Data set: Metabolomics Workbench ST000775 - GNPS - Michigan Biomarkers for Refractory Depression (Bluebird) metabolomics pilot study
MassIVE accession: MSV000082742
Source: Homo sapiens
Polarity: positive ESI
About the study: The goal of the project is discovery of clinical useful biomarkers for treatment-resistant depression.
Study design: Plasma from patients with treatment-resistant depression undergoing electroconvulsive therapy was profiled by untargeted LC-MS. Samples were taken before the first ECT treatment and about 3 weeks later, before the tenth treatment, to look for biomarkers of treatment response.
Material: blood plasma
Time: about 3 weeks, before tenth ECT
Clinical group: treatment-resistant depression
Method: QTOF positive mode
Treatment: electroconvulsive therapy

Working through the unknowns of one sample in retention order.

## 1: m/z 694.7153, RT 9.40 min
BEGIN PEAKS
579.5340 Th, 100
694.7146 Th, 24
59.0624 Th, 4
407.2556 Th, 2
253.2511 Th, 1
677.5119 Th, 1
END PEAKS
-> Likely inorganic or metal-containing ion. Confidence 0.80.

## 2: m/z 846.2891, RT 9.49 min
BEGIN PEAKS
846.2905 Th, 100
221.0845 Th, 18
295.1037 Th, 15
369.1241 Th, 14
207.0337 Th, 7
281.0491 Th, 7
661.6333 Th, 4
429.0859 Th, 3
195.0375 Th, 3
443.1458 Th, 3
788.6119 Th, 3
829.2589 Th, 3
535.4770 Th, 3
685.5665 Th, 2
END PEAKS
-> Likely siloxane background ion. Confidence 0.95.

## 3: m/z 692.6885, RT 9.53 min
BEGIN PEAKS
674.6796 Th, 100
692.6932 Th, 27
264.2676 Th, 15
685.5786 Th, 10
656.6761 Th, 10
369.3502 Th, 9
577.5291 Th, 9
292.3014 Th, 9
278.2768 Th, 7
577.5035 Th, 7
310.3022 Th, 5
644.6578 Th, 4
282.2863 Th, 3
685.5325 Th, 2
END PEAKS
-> Losses from the precursor: H2O to 674.6796. Ranked ion formulas (unconfirmed): C45H90NO3+ 0.96. Top candidate: [M+H]+ of C45H89NO3. Assuming C45H90NO3+: main product ions: 674.6796 C45H88NO2+, 656.6761 C45H86NO+, 369.3502 C27H45+, 292.3014 C20H38N+, 264.2676 C18H34N+.

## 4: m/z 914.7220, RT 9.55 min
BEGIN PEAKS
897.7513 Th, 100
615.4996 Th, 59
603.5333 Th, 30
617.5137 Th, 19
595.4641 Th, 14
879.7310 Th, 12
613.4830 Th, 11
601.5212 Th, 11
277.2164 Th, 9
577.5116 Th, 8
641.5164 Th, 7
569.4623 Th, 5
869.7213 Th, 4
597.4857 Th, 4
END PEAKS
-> Tentative composition C59H96NO6+. Confidence 0.89.
Peak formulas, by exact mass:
  m/z 277.2164 C18H29O2+
  m/z 595.4641 C38H61NO4+•
  m/z 601.5212 C39H69O4+
  m/z 603.5333 C39H71O4+
  m/z 613.4830 C39H65O5+
  m/z 615.4996 C39H67O5+
  m/z 617.5137 C39H69O5+
  m/z 641.5164 C41H69O5+

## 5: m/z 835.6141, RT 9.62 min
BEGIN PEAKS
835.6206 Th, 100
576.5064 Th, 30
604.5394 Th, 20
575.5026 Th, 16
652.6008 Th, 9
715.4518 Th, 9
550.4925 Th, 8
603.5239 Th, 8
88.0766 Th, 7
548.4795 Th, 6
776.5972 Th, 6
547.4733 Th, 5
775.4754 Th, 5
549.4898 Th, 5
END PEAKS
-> Tentative composition C51H88KO6+.
Peak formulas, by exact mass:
  m/z 547.4733 C35H63O4+
  m/z 548.4795 C35H64O4+•
  m/z 549.4898 C35H65O4+
  m/z 575.5026 C37H67O4+
  m/z 576.5064 C39H69K+•
  m/z 603.5239 C41H72K+
  m/z 835.6206 C51H88KO6+ (precursor)

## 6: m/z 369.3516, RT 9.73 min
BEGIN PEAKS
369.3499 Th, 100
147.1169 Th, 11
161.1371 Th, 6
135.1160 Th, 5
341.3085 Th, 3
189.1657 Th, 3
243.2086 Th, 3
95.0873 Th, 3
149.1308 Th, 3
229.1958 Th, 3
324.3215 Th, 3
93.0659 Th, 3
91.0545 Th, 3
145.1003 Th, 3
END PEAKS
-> Composition C27H45+; not identified further.

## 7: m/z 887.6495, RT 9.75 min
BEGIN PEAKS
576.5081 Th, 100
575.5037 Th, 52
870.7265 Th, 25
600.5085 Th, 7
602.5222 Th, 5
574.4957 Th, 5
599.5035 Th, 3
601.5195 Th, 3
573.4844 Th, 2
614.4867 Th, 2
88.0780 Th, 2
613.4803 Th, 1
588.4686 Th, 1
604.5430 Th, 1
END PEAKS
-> Tentative composition C55H92KO6+. This ion alone may not settle the call. Confidence 0.52.
Peak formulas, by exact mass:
  m/z 575.5037 C37H67O4+

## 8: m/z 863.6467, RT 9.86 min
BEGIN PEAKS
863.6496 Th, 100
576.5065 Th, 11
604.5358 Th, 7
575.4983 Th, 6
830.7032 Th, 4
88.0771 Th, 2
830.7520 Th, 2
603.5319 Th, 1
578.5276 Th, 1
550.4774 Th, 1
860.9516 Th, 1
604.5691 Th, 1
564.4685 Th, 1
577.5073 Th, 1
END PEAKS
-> Tentative composition C53H92KO6+.
Peak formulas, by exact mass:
  m/z 575.4983 C39H68K+
  m/z 576.5065 C39H69K+•
  m/z 604.5358 C41H73K+•
  m/z 863.6496 C53H92KO6+ (precursor)

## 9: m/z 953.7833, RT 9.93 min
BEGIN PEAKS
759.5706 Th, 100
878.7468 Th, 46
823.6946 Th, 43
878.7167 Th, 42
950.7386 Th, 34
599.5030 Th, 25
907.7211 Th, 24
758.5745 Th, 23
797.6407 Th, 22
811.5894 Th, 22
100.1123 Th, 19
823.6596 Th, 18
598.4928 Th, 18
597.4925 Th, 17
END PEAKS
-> Tentative composition C59H105N2O7+. This ion alone may not settle the call. Confidence 0.62.
Peak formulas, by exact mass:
  m/z 100.1123 C6H14N+
  m/z 597.4925 C39H65O4+
  m/z 797.6407 C49H85N2O6+
  m/z 823.6596 C51H87N2O6+
  m/z 878.7167 C55H94N2O6+•
  m/z 878.7468 C56H98N2O5+•
  m/z 907.7211 C57H97NO7+•

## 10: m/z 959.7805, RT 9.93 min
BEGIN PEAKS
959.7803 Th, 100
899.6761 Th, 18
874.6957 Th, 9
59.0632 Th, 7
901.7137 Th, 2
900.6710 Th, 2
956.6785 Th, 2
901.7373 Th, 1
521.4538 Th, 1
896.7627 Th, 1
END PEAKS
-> Composition C61H103N2O6+; not identified further. This ion alone may not settle the call.

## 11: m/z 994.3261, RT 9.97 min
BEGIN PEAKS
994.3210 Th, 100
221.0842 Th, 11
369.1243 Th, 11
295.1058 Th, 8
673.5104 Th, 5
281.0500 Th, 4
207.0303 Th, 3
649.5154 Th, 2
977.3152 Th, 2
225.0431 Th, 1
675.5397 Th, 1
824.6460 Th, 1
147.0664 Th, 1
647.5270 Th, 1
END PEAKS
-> Likely siloxane background ion. Confidence 0.95.

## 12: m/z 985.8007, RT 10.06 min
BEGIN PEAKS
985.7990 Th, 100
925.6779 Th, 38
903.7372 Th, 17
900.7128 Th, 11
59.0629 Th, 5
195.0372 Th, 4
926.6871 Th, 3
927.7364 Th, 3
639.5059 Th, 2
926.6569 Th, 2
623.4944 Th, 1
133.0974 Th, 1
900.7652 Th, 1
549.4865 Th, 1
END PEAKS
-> Tentative composition C63H105N2O6+. This ion alone may not settle the call.

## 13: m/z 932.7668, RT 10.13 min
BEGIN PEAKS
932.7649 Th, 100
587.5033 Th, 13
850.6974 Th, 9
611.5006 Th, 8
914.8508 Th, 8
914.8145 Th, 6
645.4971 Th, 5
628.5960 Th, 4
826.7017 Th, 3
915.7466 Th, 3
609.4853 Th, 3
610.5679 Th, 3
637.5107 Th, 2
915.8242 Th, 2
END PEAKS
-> Tentative composition C60H102NO6+. Confidence 0.87.
Peak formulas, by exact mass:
  m/z 587.5033 C38H67O4+
  m/z 609.4853 C40H65O4+
  m/z 610.5679 C42H74O2+•
  m/z 611.5006 C40H67O4+
  m/z 628.5960 C46H76+•
  m/z 637.5107 C41H67NO4+•
  m/z 645.4971 C39H67NO6+•
  m/z 826.7017 C53H94O6+•
  m/z 850.6974 C54H92NO6+ loss of C6H10
  m/z 915.7466 C60H99O6+ loss of NH3
  m/z 932.7649 C60H102NO6+ (precursor)

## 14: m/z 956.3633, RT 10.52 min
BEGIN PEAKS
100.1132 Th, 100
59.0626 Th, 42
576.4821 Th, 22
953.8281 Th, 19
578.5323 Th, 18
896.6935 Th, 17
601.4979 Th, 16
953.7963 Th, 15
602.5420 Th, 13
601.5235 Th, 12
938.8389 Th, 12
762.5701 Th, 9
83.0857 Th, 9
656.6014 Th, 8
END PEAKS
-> Fragments with one fitting formula: 100.1132 C6H14N+, 83.0857 C6H11+.

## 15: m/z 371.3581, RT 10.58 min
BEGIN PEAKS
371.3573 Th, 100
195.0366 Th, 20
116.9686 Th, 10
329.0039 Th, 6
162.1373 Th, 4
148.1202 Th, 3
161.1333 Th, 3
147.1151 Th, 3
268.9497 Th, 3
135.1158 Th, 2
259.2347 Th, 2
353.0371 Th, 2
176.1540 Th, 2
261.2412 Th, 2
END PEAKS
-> Tentative composition C27H45+. What was isolated is the M+2 isotope of that ion.

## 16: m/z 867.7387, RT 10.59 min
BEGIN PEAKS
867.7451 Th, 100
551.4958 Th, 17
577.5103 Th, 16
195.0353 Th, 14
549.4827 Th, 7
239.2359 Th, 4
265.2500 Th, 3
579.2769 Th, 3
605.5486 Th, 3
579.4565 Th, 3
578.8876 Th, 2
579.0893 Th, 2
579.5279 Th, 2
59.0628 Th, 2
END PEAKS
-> Composition C54H100NaO6+; not identified further. This ion alone may not settle the call.

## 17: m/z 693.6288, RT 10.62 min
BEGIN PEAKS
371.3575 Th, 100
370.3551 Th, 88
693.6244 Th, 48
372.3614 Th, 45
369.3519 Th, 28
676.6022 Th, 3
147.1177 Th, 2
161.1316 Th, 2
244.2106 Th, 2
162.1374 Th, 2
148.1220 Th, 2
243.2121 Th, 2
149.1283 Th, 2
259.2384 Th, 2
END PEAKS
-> Ranked ion formulas (unconfirmed): C46H81N2O2+ 0.74.

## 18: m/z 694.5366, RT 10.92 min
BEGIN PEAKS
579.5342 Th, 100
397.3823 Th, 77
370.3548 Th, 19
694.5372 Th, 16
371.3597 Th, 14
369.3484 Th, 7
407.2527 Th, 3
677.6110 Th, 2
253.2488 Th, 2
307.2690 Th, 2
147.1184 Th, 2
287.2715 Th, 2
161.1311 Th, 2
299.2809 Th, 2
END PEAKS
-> Tentative composition C37H77NO8P+. This spectrum alone may not be enough to confirm it.

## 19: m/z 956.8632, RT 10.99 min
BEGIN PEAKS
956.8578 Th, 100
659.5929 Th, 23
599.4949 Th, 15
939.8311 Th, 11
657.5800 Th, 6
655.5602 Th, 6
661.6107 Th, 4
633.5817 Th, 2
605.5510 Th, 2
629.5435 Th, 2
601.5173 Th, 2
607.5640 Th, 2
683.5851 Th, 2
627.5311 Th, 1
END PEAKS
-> Composition C61H114NO6+; not identified further.

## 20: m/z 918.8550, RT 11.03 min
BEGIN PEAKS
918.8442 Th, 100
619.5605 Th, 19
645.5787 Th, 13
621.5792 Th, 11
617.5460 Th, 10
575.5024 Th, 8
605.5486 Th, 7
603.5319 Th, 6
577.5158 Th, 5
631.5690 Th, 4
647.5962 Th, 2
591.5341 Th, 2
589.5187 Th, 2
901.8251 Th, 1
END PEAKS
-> Composition C58H112NO6+; not identified further. Confidence 1.00.
Peak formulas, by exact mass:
  m/z 575.5024 C37H67O4+
  m/z 577.5158 C37H69O4+
  m/z 589.5187 C38H69O4+
  m/z 591.5341 C38H71O4+
  m/z 603.5319 C39H71O4+
  m/z 605.5486 C39H73O4+
  m/z 621.5792 C40H77O4+
  m/z 631.5690 C41H75O4+
  m/z 645.5787 C42H77O4+
  m/z 647.5962 C42H79O4+
  m/z 901.8251 C58H109O6+ loss of NH3
  m/z 918.8442 C58H112NO6+ (precursor)

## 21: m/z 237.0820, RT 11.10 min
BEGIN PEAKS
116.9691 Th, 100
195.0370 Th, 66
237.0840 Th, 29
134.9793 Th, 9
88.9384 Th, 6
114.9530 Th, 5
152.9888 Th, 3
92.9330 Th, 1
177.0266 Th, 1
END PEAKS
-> Reads as calcium adduct ion (CaC8H21O3S+). Confidence 0.93.

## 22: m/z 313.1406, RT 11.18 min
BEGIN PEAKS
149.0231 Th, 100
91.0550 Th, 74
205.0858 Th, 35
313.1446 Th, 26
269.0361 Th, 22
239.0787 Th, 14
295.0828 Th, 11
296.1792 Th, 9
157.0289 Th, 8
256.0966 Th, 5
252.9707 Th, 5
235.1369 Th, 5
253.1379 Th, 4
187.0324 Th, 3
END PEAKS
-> Fragments with one fitting formula: 91.0550 C7H7+. Often a marker: 91.0550 (benzyl or tropylium); isomers are possible.

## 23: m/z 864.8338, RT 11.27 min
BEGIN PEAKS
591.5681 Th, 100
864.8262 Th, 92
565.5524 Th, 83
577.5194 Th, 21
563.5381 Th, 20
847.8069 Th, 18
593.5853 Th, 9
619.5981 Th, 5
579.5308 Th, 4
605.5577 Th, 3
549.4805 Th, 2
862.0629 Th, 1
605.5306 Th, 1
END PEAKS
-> Losses from the precursor: NH3 to 847.8069. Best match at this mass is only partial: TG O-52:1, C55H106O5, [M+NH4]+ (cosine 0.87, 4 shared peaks).

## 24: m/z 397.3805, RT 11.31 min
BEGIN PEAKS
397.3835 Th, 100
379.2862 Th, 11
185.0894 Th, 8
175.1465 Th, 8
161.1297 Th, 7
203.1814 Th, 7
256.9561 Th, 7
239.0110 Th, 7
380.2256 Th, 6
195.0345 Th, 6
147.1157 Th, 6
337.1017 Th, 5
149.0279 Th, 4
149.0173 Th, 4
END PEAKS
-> No confident match or formula.

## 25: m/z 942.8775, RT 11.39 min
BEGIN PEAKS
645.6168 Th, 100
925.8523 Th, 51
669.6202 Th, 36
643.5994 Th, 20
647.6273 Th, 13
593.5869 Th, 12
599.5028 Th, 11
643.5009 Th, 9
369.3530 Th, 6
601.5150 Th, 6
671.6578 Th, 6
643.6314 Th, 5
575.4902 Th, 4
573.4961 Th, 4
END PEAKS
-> Tentative composition C61H116NO5+.
Peak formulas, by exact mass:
  m/z 369.3530 C27H45+
  m/z 593.5869 C39H77O3+
  m/z 643.5994 C43H79O3+
  m/z 645.6168 C43H81O3+
  m/z 669.6202 C45H81O3+
  m/z 671.6578 C42H87O5+

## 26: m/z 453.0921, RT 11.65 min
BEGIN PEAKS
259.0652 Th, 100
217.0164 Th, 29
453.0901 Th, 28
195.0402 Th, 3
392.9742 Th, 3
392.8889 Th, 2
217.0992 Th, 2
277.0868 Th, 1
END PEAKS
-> Ranked ion formulas (unconfirmed): C17H22N2NaO9S+ 0.11.

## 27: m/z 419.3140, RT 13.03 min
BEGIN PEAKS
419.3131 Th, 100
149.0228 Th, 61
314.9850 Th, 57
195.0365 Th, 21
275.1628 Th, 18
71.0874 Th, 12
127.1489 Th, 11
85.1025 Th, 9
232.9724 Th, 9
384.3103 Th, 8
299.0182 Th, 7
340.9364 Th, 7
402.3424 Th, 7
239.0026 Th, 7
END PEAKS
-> Likely Diisononyl phthalate, CC(C)CCCCCCOC(=O)c1ccccc1C(=O)OCCCCCCC(C)C or a close isomer (C26H42O4, [M+H]+).

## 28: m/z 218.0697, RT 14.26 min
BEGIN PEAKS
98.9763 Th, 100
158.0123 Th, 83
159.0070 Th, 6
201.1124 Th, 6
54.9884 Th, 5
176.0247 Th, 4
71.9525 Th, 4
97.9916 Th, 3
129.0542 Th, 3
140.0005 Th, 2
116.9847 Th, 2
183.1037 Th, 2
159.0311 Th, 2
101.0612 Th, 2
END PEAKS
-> Reads as calcium adduct ion (CaC7H16NO4+). Confidence 0.62.

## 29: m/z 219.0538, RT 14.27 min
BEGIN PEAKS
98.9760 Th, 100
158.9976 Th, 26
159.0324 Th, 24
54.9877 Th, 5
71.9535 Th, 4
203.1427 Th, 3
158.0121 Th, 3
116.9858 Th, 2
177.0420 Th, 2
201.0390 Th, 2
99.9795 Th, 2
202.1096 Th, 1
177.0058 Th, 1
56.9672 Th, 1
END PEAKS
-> Likely metal adduct ion. Confidence 0.60.
